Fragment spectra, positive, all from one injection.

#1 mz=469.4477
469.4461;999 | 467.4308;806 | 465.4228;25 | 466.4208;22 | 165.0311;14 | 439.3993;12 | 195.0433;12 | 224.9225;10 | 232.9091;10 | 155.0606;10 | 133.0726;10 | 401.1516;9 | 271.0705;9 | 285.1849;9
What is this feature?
Formula candidates: C27H57N4O2+ (score 0.18, explains 55%). Observed at 3.1 min.

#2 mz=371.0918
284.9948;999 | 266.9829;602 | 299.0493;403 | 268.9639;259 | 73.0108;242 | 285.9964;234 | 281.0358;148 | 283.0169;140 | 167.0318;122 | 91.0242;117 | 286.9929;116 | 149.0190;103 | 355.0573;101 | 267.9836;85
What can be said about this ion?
Formula candidates: C15H19N2O7S+ (score 0.19, explains 55%). Observed at 7.8 min.

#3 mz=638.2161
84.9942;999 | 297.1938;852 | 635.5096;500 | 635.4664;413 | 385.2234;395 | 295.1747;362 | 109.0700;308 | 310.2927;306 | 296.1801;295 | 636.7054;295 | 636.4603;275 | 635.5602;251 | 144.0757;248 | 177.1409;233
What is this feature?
Unknown. Observed at 10.9 min.

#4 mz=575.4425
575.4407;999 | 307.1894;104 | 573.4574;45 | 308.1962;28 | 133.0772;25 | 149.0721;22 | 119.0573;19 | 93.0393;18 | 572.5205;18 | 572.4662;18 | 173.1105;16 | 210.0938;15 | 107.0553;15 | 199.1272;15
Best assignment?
Not annotated. Observed at 10.9 min.

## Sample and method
Organism: Sarcophyton glaucum
Mass spectrometer: maXis
Material: soft coral crude extract
Setting: Short Drop-Off
Extract: dichloromethane-methanol (1:1)
Latitude and longitude as deposited: 7.27 N, 134.53 E
Method: C18 reverse phase, ESI positive, maXis
Strain: S. glaucum clade F
Study: Sarcophyton coral samples from Palau
Tags: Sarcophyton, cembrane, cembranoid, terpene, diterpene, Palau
